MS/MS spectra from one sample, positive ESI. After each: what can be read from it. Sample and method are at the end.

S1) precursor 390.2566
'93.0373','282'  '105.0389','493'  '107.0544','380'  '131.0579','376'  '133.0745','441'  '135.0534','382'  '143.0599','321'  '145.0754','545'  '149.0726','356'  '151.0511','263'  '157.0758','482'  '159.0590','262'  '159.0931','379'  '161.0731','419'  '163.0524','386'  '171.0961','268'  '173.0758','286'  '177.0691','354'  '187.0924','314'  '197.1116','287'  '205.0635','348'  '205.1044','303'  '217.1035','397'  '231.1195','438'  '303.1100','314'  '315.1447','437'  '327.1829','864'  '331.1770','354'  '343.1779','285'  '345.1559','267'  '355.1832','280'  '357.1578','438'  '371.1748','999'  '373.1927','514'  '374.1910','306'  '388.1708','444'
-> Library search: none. No formula scored well. Elutes at 2.7 min.

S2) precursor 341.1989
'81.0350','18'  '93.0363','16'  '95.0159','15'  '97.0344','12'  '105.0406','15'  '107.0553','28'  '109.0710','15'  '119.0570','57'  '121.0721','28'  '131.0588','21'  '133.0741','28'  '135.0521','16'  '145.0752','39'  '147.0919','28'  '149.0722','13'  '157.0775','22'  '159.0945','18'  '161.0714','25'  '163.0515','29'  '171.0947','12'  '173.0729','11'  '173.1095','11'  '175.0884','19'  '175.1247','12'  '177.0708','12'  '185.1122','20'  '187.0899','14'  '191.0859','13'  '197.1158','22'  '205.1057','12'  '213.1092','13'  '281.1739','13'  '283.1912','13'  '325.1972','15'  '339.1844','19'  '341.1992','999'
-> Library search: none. No formula scored well. Elutes at 3.2 min.

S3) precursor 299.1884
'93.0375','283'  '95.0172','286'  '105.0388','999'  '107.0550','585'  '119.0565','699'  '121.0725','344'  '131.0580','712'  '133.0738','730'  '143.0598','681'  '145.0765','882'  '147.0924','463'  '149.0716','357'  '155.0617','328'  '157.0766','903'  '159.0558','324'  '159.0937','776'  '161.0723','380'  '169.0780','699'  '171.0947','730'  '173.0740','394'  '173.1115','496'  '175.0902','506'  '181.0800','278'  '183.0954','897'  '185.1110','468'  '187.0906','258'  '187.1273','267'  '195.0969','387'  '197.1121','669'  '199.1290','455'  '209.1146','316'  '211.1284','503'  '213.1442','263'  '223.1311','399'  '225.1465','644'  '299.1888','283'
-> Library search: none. No formula scored well. Elutes at 3.2 min.

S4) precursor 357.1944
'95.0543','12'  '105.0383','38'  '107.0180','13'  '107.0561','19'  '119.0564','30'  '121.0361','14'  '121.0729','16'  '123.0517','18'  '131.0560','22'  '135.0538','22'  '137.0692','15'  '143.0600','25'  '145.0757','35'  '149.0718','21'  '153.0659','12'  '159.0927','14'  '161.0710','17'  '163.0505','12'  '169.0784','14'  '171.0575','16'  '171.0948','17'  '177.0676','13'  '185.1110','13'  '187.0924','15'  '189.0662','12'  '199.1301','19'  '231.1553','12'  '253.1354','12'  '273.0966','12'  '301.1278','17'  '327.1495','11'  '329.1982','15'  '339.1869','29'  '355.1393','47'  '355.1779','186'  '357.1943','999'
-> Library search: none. Tentative formulas, best first: C17H30N2O4P+ (score 0.56, explains 39%). If right, neutral C17H29N2O4P, [M+H]+. Assuming C17H30N2O4P+: assigned ions: 329.1982 C16H30N2O3P+, 177.0676 C7H14O3P+, 161.0710 C9H9N2O+. Elutes at 2.8 min.

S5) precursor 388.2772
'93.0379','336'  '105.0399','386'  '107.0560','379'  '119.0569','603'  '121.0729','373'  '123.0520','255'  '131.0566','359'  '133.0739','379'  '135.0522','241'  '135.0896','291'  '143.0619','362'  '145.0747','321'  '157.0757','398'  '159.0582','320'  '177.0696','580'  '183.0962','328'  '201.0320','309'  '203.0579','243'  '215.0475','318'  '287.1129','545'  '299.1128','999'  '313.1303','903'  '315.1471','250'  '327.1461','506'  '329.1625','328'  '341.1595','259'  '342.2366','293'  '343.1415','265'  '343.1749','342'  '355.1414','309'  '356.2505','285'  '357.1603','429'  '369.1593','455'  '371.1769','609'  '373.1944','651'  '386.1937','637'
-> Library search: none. No formula scored well. Neutral losses: CH4O to 356.2505. Elutes at 3.3 min.

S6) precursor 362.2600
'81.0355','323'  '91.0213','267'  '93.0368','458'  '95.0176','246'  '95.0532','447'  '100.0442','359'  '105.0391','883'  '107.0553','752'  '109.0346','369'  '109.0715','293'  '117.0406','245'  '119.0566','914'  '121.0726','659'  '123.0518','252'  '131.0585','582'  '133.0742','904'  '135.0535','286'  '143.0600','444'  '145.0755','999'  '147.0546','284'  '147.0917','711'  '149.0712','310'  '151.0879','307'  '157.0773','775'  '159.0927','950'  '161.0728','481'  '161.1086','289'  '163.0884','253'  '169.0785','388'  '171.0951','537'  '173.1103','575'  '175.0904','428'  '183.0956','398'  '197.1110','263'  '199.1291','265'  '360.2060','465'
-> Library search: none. No formula scored well. Elutes at 2.8 min.

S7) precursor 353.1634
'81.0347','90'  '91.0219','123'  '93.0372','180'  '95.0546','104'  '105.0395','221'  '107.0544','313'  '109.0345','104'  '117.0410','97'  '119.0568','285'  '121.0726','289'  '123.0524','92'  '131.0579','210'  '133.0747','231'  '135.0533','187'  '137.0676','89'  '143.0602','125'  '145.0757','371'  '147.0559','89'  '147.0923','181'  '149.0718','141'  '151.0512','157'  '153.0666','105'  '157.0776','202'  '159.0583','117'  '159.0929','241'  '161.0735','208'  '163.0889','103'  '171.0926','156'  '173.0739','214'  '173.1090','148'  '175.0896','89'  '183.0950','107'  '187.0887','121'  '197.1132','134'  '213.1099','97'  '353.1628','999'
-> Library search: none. No formula scored well. Elutes at 3.1 min.

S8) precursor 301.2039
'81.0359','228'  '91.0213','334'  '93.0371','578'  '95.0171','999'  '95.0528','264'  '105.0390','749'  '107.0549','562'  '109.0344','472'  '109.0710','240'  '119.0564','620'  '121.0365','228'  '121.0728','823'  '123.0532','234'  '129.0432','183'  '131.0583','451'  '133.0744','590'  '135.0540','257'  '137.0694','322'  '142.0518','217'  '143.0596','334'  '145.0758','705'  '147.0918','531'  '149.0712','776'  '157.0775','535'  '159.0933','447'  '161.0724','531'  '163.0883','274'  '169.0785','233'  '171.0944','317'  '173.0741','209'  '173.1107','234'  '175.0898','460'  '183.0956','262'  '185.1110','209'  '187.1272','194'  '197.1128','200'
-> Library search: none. No formula scored well. Elutes at 3.0 min.

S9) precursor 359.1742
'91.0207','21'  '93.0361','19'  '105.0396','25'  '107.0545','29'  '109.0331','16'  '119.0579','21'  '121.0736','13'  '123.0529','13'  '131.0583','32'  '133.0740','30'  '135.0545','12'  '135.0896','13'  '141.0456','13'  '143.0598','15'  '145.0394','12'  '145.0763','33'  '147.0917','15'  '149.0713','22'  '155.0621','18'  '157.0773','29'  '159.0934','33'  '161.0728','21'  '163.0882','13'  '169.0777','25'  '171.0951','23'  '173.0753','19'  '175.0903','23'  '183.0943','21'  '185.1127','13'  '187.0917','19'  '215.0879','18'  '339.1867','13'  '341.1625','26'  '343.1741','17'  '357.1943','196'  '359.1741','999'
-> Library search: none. No formula scored well. Neutral losses: H2O to 341.1625. Elutes at 3.0 min.

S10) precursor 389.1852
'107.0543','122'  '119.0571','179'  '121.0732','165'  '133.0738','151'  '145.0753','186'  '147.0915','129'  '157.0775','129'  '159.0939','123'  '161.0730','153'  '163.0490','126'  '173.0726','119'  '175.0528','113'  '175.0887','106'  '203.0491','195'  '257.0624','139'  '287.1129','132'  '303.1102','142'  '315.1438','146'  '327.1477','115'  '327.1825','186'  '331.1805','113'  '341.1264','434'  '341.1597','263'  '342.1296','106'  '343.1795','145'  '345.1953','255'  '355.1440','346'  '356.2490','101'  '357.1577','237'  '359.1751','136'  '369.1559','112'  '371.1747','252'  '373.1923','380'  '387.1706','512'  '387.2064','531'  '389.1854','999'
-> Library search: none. No formula scored well. Neutral losses: H2O to 371.1747, CH4O to 357.1577, CO2 to 345.1953, CH2O2 to 343.1795. Elutes at 2.7 min.

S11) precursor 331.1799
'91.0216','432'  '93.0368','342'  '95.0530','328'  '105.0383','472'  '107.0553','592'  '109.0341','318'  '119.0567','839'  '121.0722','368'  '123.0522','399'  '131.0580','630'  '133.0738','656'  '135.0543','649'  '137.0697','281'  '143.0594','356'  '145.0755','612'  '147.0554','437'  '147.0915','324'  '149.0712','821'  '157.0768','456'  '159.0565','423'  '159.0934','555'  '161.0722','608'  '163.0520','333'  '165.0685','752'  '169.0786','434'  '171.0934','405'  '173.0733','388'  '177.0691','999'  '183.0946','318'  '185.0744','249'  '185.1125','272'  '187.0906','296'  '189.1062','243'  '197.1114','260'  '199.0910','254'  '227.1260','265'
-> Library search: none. No formula scored well. Elutes at 2.7 min.

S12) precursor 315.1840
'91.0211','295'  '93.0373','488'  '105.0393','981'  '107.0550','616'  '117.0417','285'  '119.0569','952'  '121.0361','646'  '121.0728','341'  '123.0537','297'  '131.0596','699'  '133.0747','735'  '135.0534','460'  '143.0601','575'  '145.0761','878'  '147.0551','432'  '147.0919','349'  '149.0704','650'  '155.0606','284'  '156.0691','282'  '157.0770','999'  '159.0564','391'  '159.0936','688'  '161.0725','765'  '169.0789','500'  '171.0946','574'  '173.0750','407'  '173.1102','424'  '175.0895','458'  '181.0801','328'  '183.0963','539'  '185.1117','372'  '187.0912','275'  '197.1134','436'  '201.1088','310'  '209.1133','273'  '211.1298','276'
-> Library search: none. No formula scored well. Elutes at 3.0 min.

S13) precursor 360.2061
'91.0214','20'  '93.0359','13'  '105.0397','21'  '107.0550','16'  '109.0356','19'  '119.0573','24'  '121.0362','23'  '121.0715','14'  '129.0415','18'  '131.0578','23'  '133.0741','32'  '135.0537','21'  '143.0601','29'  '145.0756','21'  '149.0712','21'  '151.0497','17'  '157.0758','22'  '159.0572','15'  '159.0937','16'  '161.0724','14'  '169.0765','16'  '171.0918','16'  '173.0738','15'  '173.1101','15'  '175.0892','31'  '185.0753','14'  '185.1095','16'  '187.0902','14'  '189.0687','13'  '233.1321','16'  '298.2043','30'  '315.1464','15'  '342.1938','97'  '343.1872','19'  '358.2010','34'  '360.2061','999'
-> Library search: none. No formula scored well. Neutral losses: H2O to 342.1938. Fragments with one fitting formula: 171.0918 C11H11N2+, 169.0765 C11H9N2+. Elutes at 2.6 min.

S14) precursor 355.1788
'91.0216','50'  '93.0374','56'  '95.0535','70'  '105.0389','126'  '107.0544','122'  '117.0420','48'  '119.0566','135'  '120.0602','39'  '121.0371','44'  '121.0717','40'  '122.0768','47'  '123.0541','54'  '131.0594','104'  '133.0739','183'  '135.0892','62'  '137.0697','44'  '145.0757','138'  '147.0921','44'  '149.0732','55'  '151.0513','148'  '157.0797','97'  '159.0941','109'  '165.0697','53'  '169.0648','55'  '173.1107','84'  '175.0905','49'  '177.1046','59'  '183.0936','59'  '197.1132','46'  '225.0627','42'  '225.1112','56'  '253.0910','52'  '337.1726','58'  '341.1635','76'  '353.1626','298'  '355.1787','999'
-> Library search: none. Tentative formulas, best first: C17H28N2O4P+ (score 0.08, explains 47%). Elutes at 2.9 min.

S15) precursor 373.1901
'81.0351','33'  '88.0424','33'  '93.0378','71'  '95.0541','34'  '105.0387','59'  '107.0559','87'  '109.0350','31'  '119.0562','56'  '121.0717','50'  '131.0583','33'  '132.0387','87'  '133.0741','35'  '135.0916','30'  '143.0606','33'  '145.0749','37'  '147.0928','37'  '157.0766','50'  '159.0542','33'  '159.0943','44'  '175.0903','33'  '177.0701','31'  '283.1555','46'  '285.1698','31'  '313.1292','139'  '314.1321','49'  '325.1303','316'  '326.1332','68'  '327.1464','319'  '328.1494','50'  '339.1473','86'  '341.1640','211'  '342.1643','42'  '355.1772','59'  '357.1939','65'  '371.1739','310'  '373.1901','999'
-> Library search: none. Tentative formulas, best first: C15H33O8S+ (score 0.14, explains 47%). Neutral losses: CH4O to 341.1640, C2H6O to 327.1464. Fragments with one fitting formula: 135.0916 C8H11N2+. Elutes at 2.7 min.

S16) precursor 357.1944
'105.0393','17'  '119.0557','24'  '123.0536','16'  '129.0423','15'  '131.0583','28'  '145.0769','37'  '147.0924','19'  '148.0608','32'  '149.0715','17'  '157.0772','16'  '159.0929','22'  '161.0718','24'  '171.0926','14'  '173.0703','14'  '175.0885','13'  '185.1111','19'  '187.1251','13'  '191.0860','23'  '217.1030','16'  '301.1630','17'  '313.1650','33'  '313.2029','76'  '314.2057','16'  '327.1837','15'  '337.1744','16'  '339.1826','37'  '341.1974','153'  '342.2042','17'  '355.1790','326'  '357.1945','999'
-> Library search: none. No formula scored well. Neutral losses: H2O to 339.1826, CO2 to 313.2029. Fragments with one fitting formula: 148.0608 C5H10NO4+. Elutes at 3.2 min.

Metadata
Source: Sarcophyton glaucum
MS platform: maXis
Preparation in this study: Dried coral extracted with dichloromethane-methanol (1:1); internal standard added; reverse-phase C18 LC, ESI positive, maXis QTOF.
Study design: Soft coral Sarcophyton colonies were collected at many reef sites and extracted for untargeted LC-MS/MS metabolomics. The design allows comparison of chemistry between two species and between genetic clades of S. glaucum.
Material: soft coral tissue, dried
Extract: dichloromethane-methanol (1:1)
Method: C18 reverse phase, ESI positive, maXis
Latitude and longitude as deposited: 7.27 N, 134.53 E
Genotype: clade D
Project: Sarcophyton coral samples from Palau
